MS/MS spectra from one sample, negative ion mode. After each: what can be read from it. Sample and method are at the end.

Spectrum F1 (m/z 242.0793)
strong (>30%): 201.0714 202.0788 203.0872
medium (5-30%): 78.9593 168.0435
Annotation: The ion is C7H17NO6P-. A better scan would help confirm this. Much of the strong signal is not assigned to this ion. RT 4.9 min. Collision energy 50.

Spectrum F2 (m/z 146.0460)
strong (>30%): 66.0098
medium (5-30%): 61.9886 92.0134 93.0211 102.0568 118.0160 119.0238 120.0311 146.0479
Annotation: Neutral losses: C2H4 to 118.0160, CO2 to 102.0568, 3 H2O to 92.0134. No formula scored well. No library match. RT 4.9 min. Collision energy 50.

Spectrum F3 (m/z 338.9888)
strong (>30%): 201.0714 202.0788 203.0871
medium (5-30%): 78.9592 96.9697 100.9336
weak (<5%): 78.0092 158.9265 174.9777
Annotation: Ion formula probably C6H13O12P2-. Much of the strong signal is not assigned to this ion. RT 4.9 min. Collision energy 50.

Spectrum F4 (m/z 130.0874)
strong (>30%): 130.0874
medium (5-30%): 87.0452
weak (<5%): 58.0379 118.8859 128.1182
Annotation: The ion is C6H12NO2-. RT 4.9 min. Collision energy 20.

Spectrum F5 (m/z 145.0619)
strong (>30%): 66.0097 71.0141 [C3H3O2- (loss of C2H6N2O)] 101.0243 [C4H5O3- (loss of CH4N2)] 115.0033 127.0511 [C5H7N2O2- (loss of H2O)] 145.0620 [C5H9N2O3- (precursor)]
medium (5-30%): 57.0346 [C3H5O- (loss of C2H4N2O2)] 68.0705 71.0505 [C4H7O- (loss of CH2N2O2)] 84.0451 [C4H6NO- (loss of CH3NO2)] 87.0086 [C3H3O3- (loss of C2H6N2)] 97.1314 101.0609
Annotation: [M-H]- of C5H10N2O3, probably Glutamine, NC(=O)CCC(N)C(=O)O. Class: Carboxylic acids and derivatives. The spectrum may be mixed. RT 4.9 min. Collision energy 30.
Chance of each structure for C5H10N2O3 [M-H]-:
- Glutamine, NC(=O)CCC(N)C(=O)O 0.77
- other 0.23

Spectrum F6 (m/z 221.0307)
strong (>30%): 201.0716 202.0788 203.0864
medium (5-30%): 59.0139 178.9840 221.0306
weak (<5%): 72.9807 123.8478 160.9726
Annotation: Ion formula probably C7H9O8-. This ion alone may not settle the call. Much of the strong signal is not assigned to this ion. The spectrum may be mixed. RT 4.9 min. Collision energy 50.

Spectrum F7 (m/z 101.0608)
strong (>30%): 55.0189 [C3H3O- (loss of C2H6O)] 101.0613 [C5H9O2- (precursor)]
medium (5-30%): 64.0214 83.0141
Annotation: Likely formula C5H10O2 ([M-H]-, ion C5H9O2-). The spectrum may be mixed. RT 4.9 min. Collision energy 50.
Chance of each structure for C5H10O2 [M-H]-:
- Propyl acetate, CCCOC(C)=O 0.15
- other 0.85

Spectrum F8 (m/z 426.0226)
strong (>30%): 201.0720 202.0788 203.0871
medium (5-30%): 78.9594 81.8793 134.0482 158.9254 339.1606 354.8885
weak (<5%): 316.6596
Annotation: Tentative formulas, best first: C16H13NO11P-, score 0.16. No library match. RT 4.9 min. Collision energy 50.

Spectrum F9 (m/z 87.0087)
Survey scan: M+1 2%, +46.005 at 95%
strong (>30%): 87.0088 [C3H3O3- (precursor)]
medium (5-30%): 59.0138 [C2H3O2- (loss of CO)]
weak (<5%): 81.9443
Annotation: Likely formula C3H4O3 ([M-H]-, ion C3H3O3-). A better scan would help confirm this. RT 4.9 min. Collision energy 20.
Chance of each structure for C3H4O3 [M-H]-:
- Glycidic acid, O=C(O)C1CO1 0.23
- Pyruvic acid, CC(=O)C(=O)O 0.08
- other 0.69

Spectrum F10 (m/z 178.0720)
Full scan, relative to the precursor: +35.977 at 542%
strong (>30%): 130.0518 [C5H8NO3- (loss of CH4O2)] 160.0618 [C6H10NO4- (loss of H2O)] 178.0717 [C6H12NO5- (precursor)]
medium (5-30%): 56.0506 [C3H6N-] 81.0653
Annotation: Likely formula C6H13NO5 ([M-H]-, ion C6H12NO5-). RT 4.9 min. Collision energy 30.
Chance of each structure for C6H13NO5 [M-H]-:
- Tricine, O=C(O)CNC(CO)(CO)CO 0.30
- CC(NC(CO)C(=O)O)C(O)O (in silico) 0.07
- 2-amino-4-hydroxy-3,3-bis(hydroxymethyl)butanoic acid, NC(C(=O)O)C(CO)(CO)CO 0.06
- other 0.57

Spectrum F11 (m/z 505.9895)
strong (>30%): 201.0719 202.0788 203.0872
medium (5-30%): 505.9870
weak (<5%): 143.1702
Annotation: Reads as copper adduct ion (CuC13H18N3O12Cl-). RT 4.9 min. Collision energy 10.

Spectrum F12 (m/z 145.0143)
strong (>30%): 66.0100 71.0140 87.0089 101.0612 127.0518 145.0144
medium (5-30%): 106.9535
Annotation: The ion is C5H5O5-. The spectrum may be mixed. RT 5.0 min. Collision energy 40.

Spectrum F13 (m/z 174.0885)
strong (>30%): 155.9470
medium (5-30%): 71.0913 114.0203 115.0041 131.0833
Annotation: Ion formula probably C6H12N3O3-. Much of the strong signal is not assigned to this ion. The spectrum may be mixed. RT 5.0 min. Collision energy 28.

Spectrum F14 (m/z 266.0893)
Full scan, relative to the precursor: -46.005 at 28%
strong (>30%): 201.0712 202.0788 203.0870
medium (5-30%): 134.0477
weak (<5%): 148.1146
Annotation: Ion formula probably C10H12N5O4-. Much of the strong signal is not assigned to this ion. RT 5.0 min. Collision energy 50.

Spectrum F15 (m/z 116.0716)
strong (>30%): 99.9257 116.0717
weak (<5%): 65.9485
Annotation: The ion is C5H10NO2-. A better scan would help confirm this. The spectrum may be mixed. RT 5.0 min. Collision energy 30.

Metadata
Acquired on: Thermo Orbitrap Exploris 120
Run type: pooled QC
Sample: material: Colon; chromatography: HILIC; Premier ZHILIC column (2.1 × 100 mm, 1.7 μm)
Data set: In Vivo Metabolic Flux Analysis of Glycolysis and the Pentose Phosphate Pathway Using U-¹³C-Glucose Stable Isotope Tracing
